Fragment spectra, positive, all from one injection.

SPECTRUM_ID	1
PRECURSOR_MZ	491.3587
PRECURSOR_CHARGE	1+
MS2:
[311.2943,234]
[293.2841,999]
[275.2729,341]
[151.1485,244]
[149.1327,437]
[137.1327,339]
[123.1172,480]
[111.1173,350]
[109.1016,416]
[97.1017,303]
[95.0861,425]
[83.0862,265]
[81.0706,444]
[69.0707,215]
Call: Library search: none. Ranked ion formulas (unconfirmed): C26H51O8+ (score 0.70, explains 87%). The first would be C26H50O8 as [M+H]+. Assuming C26H51O8+: assigned ions: 293.2841 C20H37O+, 151.1485 C11H19+, 149.1327 C11H17+, 137.1327 C10H17+, 123.1172 C9H15+, 111.1173 C8H15+, 109.1016 C8H13+, 97.1017 C7H13+, 95.0861 C7H11+, 83.0862 C6H11+, 81.0706 C6H9+, 69.0707 C5H9+. Retention time: 5.4 min.

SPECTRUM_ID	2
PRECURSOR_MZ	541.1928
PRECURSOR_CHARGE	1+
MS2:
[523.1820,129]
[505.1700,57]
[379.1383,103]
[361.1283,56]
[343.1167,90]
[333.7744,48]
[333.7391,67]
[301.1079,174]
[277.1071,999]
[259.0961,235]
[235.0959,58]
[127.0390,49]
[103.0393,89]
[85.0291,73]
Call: C25H33O13+; most likely C25H32O13 as [M+H]+. No structure assigned. Retention time: 4.9 min.

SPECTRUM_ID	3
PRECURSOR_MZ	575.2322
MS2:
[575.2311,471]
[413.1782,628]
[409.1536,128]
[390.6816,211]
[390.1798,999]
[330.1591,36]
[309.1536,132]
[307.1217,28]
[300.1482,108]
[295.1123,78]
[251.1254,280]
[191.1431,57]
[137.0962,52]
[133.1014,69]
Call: The ion is C24H40NaO14+. A better scan would help confirm this. Retention time: 4.7 min.

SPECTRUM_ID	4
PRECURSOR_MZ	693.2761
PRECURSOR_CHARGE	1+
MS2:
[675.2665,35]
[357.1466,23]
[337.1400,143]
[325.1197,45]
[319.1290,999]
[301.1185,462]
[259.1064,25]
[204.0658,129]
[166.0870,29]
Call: C35H41N4O11+; most likely C35H40N4O11 as [M+H]+. No structure assigned. Likely class: Tetrapyrroles and derivatives. Estimated probability 0.74. Retention time: 4.7 min.
Ranked candidates for C35H40N4O11 [M+H]+: COC(=O)C1C(=O)c2c([nH]c(Cc3[nH]c(C=O)c(C)c3CCO)c2C)C1c1[nH]c(C=C2NC(=O)C(C(O)CO)=C2CO)c(C)c1CCC(=O)O (in silico) 0.11; not listed 0.89
Fragment ions: 204.0658: C11H10NO3+; 301.1185: C16H17N2O4+; 319.1290: C16H19N2O5+; 325.1197: C18H17N2O4+; 337.1400: C16H21N2O6+

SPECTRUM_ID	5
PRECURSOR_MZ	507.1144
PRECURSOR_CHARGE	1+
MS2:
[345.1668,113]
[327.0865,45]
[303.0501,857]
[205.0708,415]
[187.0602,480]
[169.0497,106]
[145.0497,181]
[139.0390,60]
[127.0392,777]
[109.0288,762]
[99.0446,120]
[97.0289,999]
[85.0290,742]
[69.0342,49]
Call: [M+H]+ of C23H22O13; a weak lead is CC(=O)OC1C(Oc2c(-c3ccc(O)c(O)c3)oc3cc(O)cc(O)c3c2=O)OC(CO)C(O)C1O or something close to it. Likely class: Flavonoids. Estimated probability 0.52. Retention time: 5.1 min.
Fragment ions: 69.0342: C4H5O+; 85.0290: C4H5O2+; 97.0289: C5H5O2+; 99.0446: C5H7O2+; 109.0288: C6H5O2+; 127.0392: C6H7O3+; 139.0390: C7H7O3+; 145.0497: C6H9O4+; 169.0497: C8H9O4+; 187.0602: C8H11O5+; 205.0708: C8H13O6+; 303.0501: C15H11O7+; 327.0865: C18H15O6+

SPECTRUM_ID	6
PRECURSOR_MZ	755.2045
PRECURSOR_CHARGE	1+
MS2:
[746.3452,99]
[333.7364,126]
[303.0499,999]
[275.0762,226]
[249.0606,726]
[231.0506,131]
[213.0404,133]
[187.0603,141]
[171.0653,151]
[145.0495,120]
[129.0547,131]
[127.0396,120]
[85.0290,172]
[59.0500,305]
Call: C33H39O20+; most likely C33H38O20 as [M+H]+. No structure assigned. Likely class: Flavonoids. Estimated probability 0.75. Retention time: 4.9 min.
Fragment ions: 59.0500: C3H7O+; 85.0290: C4H5O2+; 127.0396: C6H7O3+; 129.0547: C6H9O3+; 145.0495: C6H9O4+; 171.0653: C8H11O4+; 187.0603: C8H11O5+; 213.0404: C9H9O6+; 231.0506: C9H11O7+; 249.0606: C9H13O8+

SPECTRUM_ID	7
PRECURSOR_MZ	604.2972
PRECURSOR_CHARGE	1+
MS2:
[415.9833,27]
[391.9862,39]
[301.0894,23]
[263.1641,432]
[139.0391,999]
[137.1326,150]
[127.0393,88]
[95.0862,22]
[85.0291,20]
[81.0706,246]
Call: Tentative composition C28H46NO13+. A better scan would help confirm this. Estimated probability 0.78. Retention time: 4.9 min.
Fragment ions: 81.0706: C6H9+; 127.0393: C6H7O3+; 137.1326: C10H17+; 139.0391: C7H7O3+

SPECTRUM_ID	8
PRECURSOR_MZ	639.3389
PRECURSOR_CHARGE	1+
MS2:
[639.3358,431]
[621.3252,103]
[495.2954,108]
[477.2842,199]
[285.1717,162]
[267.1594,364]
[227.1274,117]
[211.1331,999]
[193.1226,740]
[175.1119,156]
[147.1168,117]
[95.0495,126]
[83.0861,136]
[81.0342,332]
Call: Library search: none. Ranked ion formulas (unconfirmed): C34H47N4O8+ (score 0.16, explains 92%). Small ions: 95.0495 C6H7O+, 83.0861 C6H11+, 81.0342 C5H5O+. Retention time: 5.5 min.

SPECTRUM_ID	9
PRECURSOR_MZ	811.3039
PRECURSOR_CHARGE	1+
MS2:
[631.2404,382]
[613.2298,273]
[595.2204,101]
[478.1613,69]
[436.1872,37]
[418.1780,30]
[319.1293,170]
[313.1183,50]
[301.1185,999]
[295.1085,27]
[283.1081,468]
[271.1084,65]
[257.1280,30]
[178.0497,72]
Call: Tentative composition C39H47N4O15+. Estimated probability 0.60. Retention time: 4.7 min.
Fragment ions: 271.1084: C15H15N2O3+; 283.1081: C16H15N2O3+; 301.1185: C16H17N2O4+; 319.1293: C16H19N2O5+; 478.1613: C25H24N3O7+; 595.2204: C32H35O11+

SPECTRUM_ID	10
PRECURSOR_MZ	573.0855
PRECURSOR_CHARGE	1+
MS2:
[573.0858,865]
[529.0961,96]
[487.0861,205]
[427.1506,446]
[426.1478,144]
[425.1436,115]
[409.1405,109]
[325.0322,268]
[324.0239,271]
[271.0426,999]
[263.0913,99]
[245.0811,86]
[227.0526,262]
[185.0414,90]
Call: Likely Quercetin 3-O-malonylglucoside, O=C(O)CC(=O)OCC1OC(Oc2c(-c3ccc(O)c(O)c3)oc3cc(O)cc(O)c3c2=O)C(O)C(O)C1O or a close isomer (C24H22O15, [M+Na]+). Likely class: Flavonoids. Estimated probability 0.89. Retention time: 4.8 min.
Ranked candidates for C24H22O15 [M+Na]+: Quercetin 3-O-malonylglucoside, O=C(O)CC(=O)OCC1OC(Oc2c(-c3ccc(O)c(O)c3)oc3cc(O)cc(O)c3c2=O)C(O)C(O)C1O 0.15; O=C(O)CC(=O)OC1C(O)C(CO)OC(Oc2c(-c3ccc(O)c(O)c3)oc3cc(O)cc(O)c3c2=O)C1O 0.05; not listed 0.80
Fragment ions: 245.0811: C14H13O4+; 263.0913: C12H16NaO5+; 271.0426: C9H12NaO8+; 325.0322: C15H10NaO7+; 487.0861: C21H20NaO12+ (C3H2O3 lost); 529.0961: C23H22NaO13+ (CO2 lost); 573.0858: C24H22NaO15+ precursor

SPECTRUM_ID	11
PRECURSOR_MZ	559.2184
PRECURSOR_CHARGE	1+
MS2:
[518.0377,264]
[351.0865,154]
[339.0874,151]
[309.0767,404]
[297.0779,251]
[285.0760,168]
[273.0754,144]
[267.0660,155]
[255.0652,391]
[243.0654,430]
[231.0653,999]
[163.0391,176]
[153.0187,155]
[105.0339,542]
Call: Tentative composition C29H35O11+. Estimated probability 0.81. Retention time: 5.3 min.
Fragment ions: 105.0339: C7H5O+; 153.0187: C7H5O4+; 163.0391: C9H7O3+; 231.0653: C13H11O4+; 243.0654: C14H11O4+; 267.0660: C16H11O4+; 285.0760: C16H13O5+; 297.0779: C17H13O5+; 309.0767: C18H13O5+; 339.0874: C19H15O6+; 351.0865: C20H15O6+

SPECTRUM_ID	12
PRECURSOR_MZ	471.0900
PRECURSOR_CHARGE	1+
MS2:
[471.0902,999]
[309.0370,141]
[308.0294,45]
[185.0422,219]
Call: Likely Kaempferol-3-O-glucoside, O=c1c(OC2OC(CO)C(O)C(O)C2O)c(-c2ccc(O)cc2)oc2cc(O)cc(O)c12 or a close isomer (C21H20O11, [M+Na]+). Likely class: Flavonoids. Estimated probability 0.82. Retention time: 4.7 min.
Ranked candidates for C21H20O11 [M+Na]+: Kaempferol-3-O-glucoside, O=c1c(OC2OC(CO)C(O)C(O)C2O)c(-c2ccc(O)cc2)oc2cc(O)cc(O)c12 0.82; kaempferol 3-O-glucofuranoside, O=c1c(OC2OC(C(O)CO)C(O)C2O)c(-c2ccc(O)cc2)oc2cc(O)cc(O)c12 0.04; not listed 0.14
Fragment ions: 185.0422: C6H10NaO5+; 308.0294: C15H9NaO6+•; 471.0902: C21H20NaO11+ precursor

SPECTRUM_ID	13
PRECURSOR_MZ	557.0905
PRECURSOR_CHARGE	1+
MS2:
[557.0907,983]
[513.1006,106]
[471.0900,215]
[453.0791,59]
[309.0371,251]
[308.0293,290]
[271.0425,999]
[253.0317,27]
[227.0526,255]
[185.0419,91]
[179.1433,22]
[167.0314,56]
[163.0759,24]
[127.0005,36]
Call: C24H22NaO14+; most likely C24H22O14 as [M+Na]+. No structure assigned. Retention time: 4.9 min.

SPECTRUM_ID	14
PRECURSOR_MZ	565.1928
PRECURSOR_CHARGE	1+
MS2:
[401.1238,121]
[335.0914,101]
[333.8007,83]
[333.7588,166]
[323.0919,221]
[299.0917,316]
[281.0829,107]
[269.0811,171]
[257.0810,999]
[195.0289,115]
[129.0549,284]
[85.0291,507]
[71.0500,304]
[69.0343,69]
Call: [M+H]+ of C27H32O13; a weak lead is CC1OC(OCC2OC(Oc3cc(O)c4c(c3)OC(c3ccccc3)CC4=O)C(O)C(O)C2O)C(O)C(O)C1O or something close to it. Likely class: Flavonoids. Estimated probability 0.52. Retention time: 5.4 min.
Ranked candidates for C27H32O13 [M+H]+: CC1OC(OCC2OC(Oc3cc(O)c4c(c3)OC(c3ccccc3)CC4=O)C(O)C(O)C2O)C(O)C(O)C1O 0.33; Pinocembrin 7-rhamnosylglucoside, CC1OC(OC2C(Oc3cc(O)c4c(c3)OC(c3ccccc3)CC4=O)OC(CO)C(O)C2O)C(O)C(O)C1O 0.11; not listed 0.56
Fragment ions: 69.0343: C4H5O+; 71.0500: C4H7O+; 85.0291: C4H5O2+; 129.0549: C6H9O3+; 195.0289: C9H7O5+; 257.0810: C15H13O4+; 269.0811: C16H13O4+; 281.0829: C17H13O4+; 299.0917: C17H15O5+; 323.0919: C19H15O5+; 401.1238: C21H21O8+

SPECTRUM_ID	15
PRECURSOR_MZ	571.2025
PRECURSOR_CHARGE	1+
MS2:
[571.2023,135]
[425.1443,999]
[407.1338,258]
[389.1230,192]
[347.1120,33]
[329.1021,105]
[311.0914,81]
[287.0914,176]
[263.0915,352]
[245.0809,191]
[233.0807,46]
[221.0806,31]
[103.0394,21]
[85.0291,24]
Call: C26H35O14+; most likely C26H34O14 as [M+H]+. No structure assigned. Retention time: 4.8 min.

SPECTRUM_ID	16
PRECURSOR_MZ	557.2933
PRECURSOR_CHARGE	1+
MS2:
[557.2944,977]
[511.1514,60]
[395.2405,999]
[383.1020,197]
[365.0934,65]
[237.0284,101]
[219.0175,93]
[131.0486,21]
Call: Tentative composition C26H46NaO11+. This ion alone may not settle the call. Retention time: 4.8 min.

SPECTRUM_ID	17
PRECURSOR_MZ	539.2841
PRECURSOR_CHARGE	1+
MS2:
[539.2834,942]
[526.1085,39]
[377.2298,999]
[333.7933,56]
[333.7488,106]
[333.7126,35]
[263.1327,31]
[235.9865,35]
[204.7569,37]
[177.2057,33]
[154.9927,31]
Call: The ion is C26H44NaO10+. A better scan would help confirm this. Retention time: 5.4 min.

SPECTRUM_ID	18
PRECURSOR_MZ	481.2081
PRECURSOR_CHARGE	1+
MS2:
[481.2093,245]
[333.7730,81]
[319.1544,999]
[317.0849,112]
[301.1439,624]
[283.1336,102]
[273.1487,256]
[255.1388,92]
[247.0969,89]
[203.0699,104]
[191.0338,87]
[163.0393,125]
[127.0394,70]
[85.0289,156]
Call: Tentative composition C24H33O10+. Estimated probability 0.58. Retention time: 5.2 min.
Ranked candidates for C24H32O10 [M+H]+: CC1CCCC(=O)CCCC=Cc2cc(OC3OC(CO)C(O)C(O)C3O)cc(O)c2C(=O)O1 0.18; not listed 0.82
Fragment ions: 85.0289: C4H5O2+; 127.0394: C6H7O3+; 163.0393: C9H7O3+; 247.0969: C14H15O4+; 255.1388: C17H19O2+; 273.1487: C17H21O3+; 283.1336: C18H19O3+; 301.1439: C18H21O4+; 319.1544: C18H23O5+; 481.2093: C24H33O10+ precursor

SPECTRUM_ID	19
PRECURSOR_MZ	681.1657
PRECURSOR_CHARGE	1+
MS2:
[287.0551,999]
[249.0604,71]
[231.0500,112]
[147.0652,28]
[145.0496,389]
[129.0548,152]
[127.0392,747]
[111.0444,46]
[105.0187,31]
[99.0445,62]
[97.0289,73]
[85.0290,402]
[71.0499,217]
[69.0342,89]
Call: The ion is C30H33O18+. Likely class: Flavonoids. Estimated probability 1.00. Retention time: 4.7 min.
Fragment ions: 69.0342: C4H5O+; 71.0499: C4H7O+; 85.0290: C4H5O2+; 97.0289: C5H5O2+; 99.0445: C5H7O2+; 111.0444: C6H7O2+; 127.0392: C6H7O3+; 129.0548: C6H9O3+; 145.0496: C6H9O4+; 231.0500: C9H11O7+

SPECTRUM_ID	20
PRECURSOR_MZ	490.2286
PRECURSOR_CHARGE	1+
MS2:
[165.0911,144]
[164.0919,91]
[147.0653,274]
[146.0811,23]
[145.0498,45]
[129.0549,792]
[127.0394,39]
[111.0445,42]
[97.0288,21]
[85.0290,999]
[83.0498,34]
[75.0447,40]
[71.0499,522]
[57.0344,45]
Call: [M+NH4]+ of C22H32O11; a weak lead is Eugenol rutinoside, C=CCc1ccc(OC2OC(COC3OC(C)C(O)C(O)C3O)C(O)C(O)C2O)c(OC)c1 or something close to it. Estimated probability 0.52. Retention time: 4.8 min.
Ranked candidates for C22H32O11 [M+NH4]+: Eugenol rutinoside, C=CCc1ccc(OC2OC(COC3OC(C)C(O)C(O)C3O)C(O)C(O)C2O)c(OC)c1 0.35; not listed 0.65
Fragment ions: 57.0344: C3H5O+; 71.0499: C4H7O+; 75.0447: C3H7O2+; 85.0290: C4H5O2+; 111.0445: C6H7O2+; 129.0549: C6H9O3+; 145.0498: C6H9O4+; 147.0653: C6H11O4+; 164.0919: C6H14NO4+; 165.0911: C10H13O2+

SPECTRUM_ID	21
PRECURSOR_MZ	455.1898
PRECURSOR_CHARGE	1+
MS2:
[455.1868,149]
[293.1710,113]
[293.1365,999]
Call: Tentative composition C20H32NaO10+. A better scan would help confirm this. Estimated probability 0.80. Retention time: 5.0 min.
Fragment ions: 293.1365: C14H22NaO5+; 455.1868: C20H32NaO10+ precursor

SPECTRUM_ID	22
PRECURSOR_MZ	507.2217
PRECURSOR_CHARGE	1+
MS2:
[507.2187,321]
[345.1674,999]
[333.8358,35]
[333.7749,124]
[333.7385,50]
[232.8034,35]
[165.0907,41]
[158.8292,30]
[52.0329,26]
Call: Tentative composition C26H35O10+. Possibly formed in the source. Retention time: 5.5 min.

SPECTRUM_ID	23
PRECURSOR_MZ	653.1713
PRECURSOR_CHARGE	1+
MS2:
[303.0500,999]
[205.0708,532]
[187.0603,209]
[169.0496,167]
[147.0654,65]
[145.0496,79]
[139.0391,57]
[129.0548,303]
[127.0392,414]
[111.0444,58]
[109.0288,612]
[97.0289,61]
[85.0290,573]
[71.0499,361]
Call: The ion is C29H33O17+. Estimated probability 0.99. Retention time: 4.8 min.
Fragment ions: 71.0499: C4H7O+; 85.0290: C4H5O2+; 97.0289: C5H5O2+; 109.0288: C6H5O2+; 111.0444: C6H7O2+; 127.0392: C6H7O3+; 129.0548: C6H9O3+; 139.0391: C7H7O3+; 145.0496: C6H9O4+; 147.0654: C6H11O4+; 169.0496: C8H9O4+; 187.0603: C8H11O5+; 205.0708: C8H13O6+

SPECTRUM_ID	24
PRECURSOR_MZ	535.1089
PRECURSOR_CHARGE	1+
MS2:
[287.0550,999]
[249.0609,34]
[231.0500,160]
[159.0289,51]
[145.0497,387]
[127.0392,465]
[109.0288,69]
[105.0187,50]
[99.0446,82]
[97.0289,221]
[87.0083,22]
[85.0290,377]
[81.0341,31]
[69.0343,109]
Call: The ion is C24H23O14+. Estimated probability 1.00. Retention time: 5.0 min.
Fragment ions: 69.0343: C4H5O+; 85.0290: C4H5O2+; 97.0289: C5H5O2+; 99.0446: C5H7O2+; 105.0187: C3H5O4+; 109.0288: C6H5O2+; 127.0392: C6H7O3+; 145.0497: C6H9O4+; 159.0289: C6H7O5+; 231.0500: C9H11O7+

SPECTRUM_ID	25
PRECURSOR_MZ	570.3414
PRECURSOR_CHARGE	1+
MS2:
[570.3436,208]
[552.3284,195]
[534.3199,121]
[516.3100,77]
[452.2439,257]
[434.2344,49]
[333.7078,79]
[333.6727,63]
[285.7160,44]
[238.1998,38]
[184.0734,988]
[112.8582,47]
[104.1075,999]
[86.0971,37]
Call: Tentatively the lipid LPC 18:1;O3 (C26H52NO10P, [M+H]+). Estimated probability 0.93. Retention time: 5.1 min.
Fragment ions: 104.1075: C5H14NO+; 184.0734: C5H15NO4P+; 452.2439: C20H39NO8P+; 516.3100: C26H47NO7P+ (3 H2O lost); 534.3199: C26H49NO8P+ (2 H2O lost); 570.3436: C26H53NO10P+ precursor

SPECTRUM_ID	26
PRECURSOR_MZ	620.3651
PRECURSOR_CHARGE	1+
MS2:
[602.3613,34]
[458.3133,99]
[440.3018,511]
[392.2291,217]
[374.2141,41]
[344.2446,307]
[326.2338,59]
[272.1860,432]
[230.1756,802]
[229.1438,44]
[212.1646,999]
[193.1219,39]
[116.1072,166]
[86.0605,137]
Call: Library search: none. Ranked ion formulas (unconfirmed): C30H54NO12+ (score 0.70, explains 83%). Assuming C30H54NO12+: main product ions: 458.3133 C24H44NO7+, 440.3018 C24H42NO6+, 392.2291 C18H34NO8+, 344.2446 C18H34NO5+, 326.2338 C18H32NO4+, 272.1860 C14H26NO4+, 230.1756 C12H24NO3+, 229.1438 C12H21O4+, 212.1646 C12H22NO2+. Mass differences fit C6H12O6 to 440.3018. Retention time: 4.9 min.

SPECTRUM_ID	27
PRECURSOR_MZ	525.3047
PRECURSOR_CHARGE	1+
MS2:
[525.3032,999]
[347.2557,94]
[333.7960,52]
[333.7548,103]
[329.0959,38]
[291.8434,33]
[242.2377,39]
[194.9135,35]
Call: Tentative composition C26H46NaO9+. A better scan would help confirm this. Retention time: 5.4 min.

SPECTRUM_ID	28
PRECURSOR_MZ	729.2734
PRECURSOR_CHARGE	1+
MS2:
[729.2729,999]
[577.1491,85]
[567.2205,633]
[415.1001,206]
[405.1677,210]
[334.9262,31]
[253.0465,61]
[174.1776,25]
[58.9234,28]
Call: Tentative composition C35H46NaO15+. Estimated probability 0.84. Retention time: 4.6 min.
Fragment ions: 405.1677: C23H26NaO5+; 567.2205: C29H36NaO10+; 729.2729: C35H46NaO15+ precursor

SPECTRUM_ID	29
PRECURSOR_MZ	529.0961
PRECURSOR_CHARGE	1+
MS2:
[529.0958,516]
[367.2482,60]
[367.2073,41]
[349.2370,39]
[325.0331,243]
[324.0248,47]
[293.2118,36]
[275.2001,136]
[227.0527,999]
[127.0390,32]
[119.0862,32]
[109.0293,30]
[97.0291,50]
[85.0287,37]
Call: The ion is C23H22NaO13+. Retention time: 5.1 min.

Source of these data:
Species: Hypericum perforatum
Instrument: Orbitrap Fusion
Sample: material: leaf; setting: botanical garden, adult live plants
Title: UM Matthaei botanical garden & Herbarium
